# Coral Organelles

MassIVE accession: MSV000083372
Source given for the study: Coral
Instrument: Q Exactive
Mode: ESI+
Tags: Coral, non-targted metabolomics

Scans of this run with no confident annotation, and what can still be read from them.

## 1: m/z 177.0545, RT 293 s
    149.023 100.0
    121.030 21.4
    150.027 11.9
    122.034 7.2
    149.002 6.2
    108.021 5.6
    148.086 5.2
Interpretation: Tentatively Monoethyl phthalate, CCOC(=O)c1ccccc1C(=O)O (C10H10O4, [M+H-H2O]+). This scan alone may not settle the call.
Ranked candidates for C10H10O4 [M+H-H2O]+: Monoethyl phthalate, CCOC(=O)c1ccccc1C(=O)O: 0.59; none of these: 0.41
Annotated peaks: 149.023 C8H5O3+ loss of C2H4

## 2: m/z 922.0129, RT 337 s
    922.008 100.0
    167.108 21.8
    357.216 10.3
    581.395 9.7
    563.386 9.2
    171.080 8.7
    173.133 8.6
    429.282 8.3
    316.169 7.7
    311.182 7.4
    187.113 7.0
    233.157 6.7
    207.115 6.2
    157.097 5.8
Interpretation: By mass alone: 173.133 C13H17+.

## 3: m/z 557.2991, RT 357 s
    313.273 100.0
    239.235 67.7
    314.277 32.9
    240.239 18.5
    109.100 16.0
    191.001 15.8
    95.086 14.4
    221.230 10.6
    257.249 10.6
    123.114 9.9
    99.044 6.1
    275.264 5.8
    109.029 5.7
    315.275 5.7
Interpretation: Likely the lipid SQMG 16:0 (C25H48O11S, [M+H]+). This scan alone may not settle the call.
Annotated peaks: 95.086 C7H11+; 99.044 C5H7O2+; 109.029 C6H5O2+; 109.100 C8H13+; 191.001 C6H7O5S+; 313.273 C19H37O3+

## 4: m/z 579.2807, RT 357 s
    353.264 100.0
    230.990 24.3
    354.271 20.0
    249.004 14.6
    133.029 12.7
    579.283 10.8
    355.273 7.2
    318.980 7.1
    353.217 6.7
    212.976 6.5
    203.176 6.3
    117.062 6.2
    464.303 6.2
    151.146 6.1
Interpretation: Ion formula C25H48NaO11S+; adduct and structure open. This scan alone may not settle the call.

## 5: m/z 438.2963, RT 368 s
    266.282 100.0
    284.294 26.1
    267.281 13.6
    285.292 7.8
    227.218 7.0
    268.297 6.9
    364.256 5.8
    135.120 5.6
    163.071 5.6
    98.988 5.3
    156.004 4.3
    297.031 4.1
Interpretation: Ion formula probably C21H45NO6P+. This scan alone may not settle the call.

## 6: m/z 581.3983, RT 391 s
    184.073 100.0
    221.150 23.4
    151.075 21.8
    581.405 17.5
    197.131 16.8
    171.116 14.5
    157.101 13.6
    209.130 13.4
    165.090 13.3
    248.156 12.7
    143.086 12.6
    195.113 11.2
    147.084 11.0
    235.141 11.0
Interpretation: By mass alone: 157.101 C12H13+.

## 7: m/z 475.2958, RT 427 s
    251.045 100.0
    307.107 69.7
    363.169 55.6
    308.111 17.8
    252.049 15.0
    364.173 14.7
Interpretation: Ion formula probably C28H44O4P+. This scan alone may not settle the call.

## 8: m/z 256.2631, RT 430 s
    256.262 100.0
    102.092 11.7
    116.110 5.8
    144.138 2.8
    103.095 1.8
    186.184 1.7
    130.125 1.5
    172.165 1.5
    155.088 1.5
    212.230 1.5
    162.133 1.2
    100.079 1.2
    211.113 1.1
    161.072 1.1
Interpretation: By mass alone: 144.138 C8H18NO+.

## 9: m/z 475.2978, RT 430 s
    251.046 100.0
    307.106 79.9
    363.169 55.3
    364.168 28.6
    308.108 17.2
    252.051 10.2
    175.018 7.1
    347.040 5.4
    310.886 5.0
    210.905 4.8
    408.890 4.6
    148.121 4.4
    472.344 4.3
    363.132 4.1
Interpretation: Ion formula C28H44O4P+; adduct and structure open. This scan alone may not settle the call.

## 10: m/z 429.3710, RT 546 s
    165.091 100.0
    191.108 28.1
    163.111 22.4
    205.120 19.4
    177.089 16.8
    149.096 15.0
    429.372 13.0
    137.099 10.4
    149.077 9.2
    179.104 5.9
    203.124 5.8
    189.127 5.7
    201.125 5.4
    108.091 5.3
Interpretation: Ion formula C29H49O2+; adduct and structure open. This scan alone may not settle the call.
Ranked candidates for C29H48O2 [M+H]+: Cc1c(C)c2c(c(C)c1O)C=CC(C)(CCCC(C)CCCC(C)CCCC(C)C)O2: 0.24; C=C(C)C(CCC(C)CCCC(C)C)CCC1(C)CCc2c(C)c(O)c(C)c(C)c2O1: 0.04; none of these: 0.72
Annotated peaks: 149.096 C10H13O+; 163.111 C11H15O+; 165.091 C10H13O2+; 189.127 C13H17O+; 429.372 precursor

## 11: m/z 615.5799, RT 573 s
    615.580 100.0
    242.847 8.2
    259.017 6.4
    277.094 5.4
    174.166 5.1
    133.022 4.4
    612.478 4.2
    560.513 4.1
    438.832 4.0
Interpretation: Ion formula probably C38H76N2NaO2+. Another ion of the same compound would help confirm this.

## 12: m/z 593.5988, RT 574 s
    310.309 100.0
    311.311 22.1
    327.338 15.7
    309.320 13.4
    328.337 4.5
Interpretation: Ion formula probably C38H77N2O2+. This scan alone may not settle the call.

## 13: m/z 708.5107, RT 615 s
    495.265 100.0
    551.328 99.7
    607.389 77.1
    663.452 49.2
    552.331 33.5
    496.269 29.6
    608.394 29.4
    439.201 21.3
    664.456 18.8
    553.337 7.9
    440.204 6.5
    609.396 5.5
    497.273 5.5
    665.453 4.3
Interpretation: Precursor loses C2H7N to 663.452. Formula candidates: C46H66N3O3+ (score 0.12, explains 56%).

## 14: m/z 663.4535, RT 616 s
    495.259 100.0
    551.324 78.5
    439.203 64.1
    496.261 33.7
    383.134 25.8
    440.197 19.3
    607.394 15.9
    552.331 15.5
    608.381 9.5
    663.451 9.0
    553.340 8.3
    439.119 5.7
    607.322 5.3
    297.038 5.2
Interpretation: Ion formula probably C42H64O4P+. This scan alone may not settle the call. Much of the strong signal is not assigned to this ion.

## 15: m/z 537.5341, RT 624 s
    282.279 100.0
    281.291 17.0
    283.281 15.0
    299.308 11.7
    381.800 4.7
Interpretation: [M+H]+ of C34H68N2O2; a weak lead is N-[2-(hexadecanoylamino)ethyl]hexadecanamide, CCCCCCCCCCCCCCCC(=O)NCCNC(=O)CCCCCCCCCCCCCCC or something close to it. This scan alone may not settle the call.
Ranked candidates for C34H68N2O2 [M+H]+: N-[2-(hexadecanoylamino)ethyl]hexadecanamide, CCCCCCCCCCCCCCCC(=O)NCCNC(=O)CCCCCCCCCCCCCCC: 0.59; none of these: 0.41
Annotated peaks: 282.279 C18H36NO+
